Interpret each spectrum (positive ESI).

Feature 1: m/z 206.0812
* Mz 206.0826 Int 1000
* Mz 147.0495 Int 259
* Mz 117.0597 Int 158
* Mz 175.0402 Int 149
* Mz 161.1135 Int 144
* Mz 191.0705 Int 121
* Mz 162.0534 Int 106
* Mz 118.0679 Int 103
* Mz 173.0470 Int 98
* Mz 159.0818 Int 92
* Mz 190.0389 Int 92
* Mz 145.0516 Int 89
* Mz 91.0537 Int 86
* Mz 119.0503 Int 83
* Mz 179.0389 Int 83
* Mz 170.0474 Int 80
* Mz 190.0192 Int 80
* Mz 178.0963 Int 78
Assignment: Composition C11H12NO3+; not identified further. It comes off at 193 s.

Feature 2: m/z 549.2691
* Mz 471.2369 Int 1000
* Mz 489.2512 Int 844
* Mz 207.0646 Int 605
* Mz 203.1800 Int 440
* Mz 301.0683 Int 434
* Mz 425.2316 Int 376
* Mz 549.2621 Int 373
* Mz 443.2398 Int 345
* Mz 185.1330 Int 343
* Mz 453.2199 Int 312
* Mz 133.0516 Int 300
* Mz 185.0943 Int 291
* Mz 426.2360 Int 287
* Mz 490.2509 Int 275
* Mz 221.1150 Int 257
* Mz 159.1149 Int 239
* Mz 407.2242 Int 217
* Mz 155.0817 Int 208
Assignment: Best ion formula, uncertain: C29H41O10+. A better scan would help confirm this. It comes off at 200 s.

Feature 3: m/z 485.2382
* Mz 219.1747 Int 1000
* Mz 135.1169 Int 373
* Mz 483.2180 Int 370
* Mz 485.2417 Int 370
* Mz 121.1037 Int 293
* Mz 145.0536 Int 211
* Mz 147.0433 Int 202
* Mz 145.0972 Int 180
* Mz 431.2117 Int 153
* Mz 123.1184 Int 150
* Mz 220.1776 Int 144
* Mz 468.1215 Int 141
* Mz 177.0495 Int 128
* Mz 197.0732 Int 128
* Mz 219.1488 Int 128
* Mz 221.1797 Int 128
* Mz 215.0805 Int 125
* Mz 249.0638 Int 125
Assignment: Small ions: 145.0972 C6H13N2O2+, 135.1169 C10H15+. It comes off at 196 s.

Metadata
Species: Citrus sinensis
Mass spectrometer: maXis 4G
Preparation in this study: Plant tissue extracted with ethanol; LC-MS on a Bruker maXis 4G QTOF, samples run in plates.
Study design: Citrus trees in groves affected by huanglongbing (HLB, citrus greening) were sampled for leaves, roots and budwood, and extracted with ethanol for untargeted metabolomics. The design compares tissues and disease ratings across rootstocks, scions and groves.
Strain: Valencia
Material: Leaf
Genotype: rootstock: Swingle
Hlb disease rating: 5
Study: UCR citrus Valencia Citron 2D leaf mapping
